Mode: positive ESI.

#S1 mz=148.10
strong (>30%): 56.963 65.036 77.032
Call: Reads as inorganic or metal-containing ion. This scan alone may not settle the call. Confidence 0.73. Eluted at 395 s.

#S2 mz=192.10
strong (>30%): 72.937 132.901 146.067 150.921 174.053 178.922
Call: Reads as inorganic or metal-containing ion. This scan alone may not settle the call. Confidence 0.78. Eluted at 395 s.

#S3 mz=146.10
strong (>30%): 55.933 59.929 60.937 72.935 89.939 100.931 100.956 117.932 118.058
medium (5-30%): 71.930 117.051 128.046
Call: Reads as inorganic or metal-containing ion. Confidence 0.80. Eluted at 395 s.

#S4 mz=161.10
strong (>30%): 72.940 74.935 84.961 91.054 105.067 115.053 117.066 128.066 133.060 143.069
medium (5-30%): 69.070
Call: Reads as inorganic or metal-containing ion. This scan alone may not settle the call. Confidence 0.78. Eluted at 395 s.

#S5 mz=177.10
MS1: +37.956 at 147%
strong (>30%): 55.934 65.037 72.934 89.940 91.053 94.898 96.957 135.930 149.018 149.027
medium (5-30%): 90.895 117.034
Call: Reads as inorganic or metal-containing ion. This scan alone may not settle the call. Confidence 0.78. Eluted at 395 s.

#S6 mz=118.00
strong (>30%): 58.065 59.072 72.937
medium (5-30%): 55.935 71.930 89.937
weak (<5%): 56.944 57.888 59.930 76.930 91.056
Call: Reads as inorganic or metal-containing ion. Confidence 0.80. Eluted at 395 s.

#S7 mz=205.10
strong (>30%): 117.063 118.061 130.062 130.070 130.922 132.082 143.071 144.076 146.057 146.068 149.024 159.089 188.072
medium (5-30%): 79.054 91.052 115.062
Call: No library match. No confident formula. Fragments with one fitting formula: 79.054 C6H7+. Eluted at 395 s.

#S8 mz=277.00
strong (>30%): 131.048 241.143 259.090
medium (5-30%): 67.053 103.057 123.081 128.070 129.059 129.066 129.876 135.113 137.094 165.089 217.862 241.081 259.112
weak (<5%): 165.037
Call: Reads as inorganic or metal-containing ion. This scan alone may not settle the call. Confidence 0.78. Eluted at 395 s.

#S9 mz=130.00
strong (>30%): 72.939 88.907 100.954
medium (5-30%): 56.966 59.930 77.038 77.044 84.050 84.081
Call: Reads as inorganic or metal-containing ion. Confidence 0.80. Eluted at 396 s.

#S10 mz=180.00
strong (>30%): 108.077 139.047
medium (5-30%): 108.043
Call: Reads as inorganic or metal-containing ion. This scan alone may not settle the call. Confidence 0.78. Eluted at 396 s.

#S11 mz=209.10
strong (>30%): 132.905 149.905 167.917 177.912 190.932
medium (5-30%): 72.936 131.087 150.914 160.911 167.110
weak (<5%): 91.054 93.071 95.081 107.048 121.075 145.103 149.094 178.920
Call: Reads as inorganic or metal-containing ion. Confidence 0.80. Eluted at 396 s.

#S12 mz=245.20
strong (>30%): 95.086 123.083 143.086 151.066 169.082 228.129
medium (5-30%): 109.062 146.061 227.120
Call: Reads as inorganic or metal-containing ion. This scan alone may not settle the call. Confidence 0.78. Eluted at 396 s.

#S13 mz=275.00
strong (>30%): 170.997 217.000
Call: Reads as inorganic or metal-containing ion. This scan alone may not settle the call. Confidence 0.78. Eluted at 396 s.

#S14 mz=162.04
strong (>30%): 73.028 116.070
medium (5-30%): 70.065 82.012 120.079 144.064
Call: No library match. No confident formula. Fragments with one fitting formula: 73.028 C3H5O2+. Eluted at 396 s.

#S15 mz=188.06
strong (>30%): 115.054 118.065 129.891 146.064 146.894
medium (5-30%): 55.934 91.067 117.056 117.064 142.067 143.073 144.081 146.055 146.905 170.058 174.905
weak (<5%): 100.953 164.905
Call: Reads as inorganic or metal-containing ion. This scan alone may not settle the call. Confidence 0.78. Eluted at 397 s.

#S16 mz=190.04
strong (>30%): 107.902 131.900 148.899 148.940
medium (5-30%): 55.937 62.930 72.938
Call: Reads as inorganic or metal-containing ion. This scan alone may not settle the call. Confidence 0.78. Eluted at 397 s.

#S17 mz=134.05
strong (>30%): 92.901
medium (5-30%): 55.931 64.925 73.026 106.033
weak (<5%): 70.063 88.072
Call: Reads as inorganic or metal-containing ion. Confidence 0.80. Eluted at 397 s.

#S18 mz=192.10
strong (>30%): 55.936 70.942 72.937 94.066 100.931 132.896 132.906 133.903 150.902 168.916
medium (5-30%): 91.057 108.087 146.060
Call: Reads as inorganic or metal-containing ion. This scan alone may not settle the call. Confidence 0.78. Eluted at 397 s.

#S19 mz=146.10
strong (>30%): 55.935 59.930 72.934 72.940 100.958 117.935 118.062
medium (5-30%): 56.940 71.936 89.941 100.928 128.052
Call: Reads as inorganic or metal-containing ion. Confidence 0.80. Eluted at 397 s.

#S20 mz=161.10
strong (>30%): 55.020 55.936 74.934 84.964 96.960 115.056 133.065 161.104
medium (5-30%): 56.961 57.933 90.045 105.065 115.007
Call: Reads as inorganic or metal-containing ion. This scan alone may not settle the call. Confidence 0.78. Eluted at 398 s.

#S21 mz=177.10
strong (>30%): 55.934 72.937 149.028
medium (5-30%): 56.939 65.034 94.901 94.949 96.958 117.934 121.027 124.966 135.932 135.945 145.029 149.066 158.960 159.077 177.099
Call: Reads as inorganic or metal-containing ion. This scan alone may not settle the call. Confidence 0.78. Eluted at 398 s.

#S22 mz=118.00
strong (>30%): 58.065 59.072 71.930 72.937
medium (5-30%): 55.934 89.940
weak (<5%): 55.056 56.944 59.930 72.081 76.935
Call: Reads as inorganic or metal-containing ion. Confidence 0.80. Eluted at 398 s.

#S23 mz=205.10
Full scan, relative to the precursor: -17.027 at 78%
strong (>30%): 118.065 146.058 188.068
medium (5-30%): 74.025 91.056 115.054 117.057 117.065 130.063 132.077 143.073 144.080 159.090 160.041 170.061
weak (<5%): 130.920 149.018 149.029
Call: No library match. No confident formula. Fragments with one fitting formula: 115.054 C9H7+. Eluted at 398 s.

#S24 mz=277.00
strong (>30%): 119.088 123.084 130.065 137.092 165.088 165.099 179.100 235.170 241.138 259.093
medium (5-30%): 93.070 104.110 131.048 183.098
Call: Reads as inorganic or metal-containing ion. This scan alone may not settle the call. Confidence 0.78. Eluted at 398 s.

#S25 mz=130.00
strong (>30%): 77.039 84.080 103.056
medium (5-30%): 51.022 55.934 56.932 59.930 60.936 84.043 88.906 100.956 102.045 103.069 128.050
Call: Reads as inorganic or metal-containing ion. This scan alone may not settle the call. Confidence 0.78. Eluted at 398 s.

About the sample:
Source: Mus musculus
Acquired on: ABI Sciex 5600 TripleTOF
Preparation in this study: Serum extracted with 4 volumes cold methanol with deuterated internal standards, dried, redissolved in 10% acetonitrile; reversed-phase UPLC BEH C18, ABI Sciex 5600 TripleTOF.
Treatment: none (chow diet)
Material: serum
Genotype: wild type
Sample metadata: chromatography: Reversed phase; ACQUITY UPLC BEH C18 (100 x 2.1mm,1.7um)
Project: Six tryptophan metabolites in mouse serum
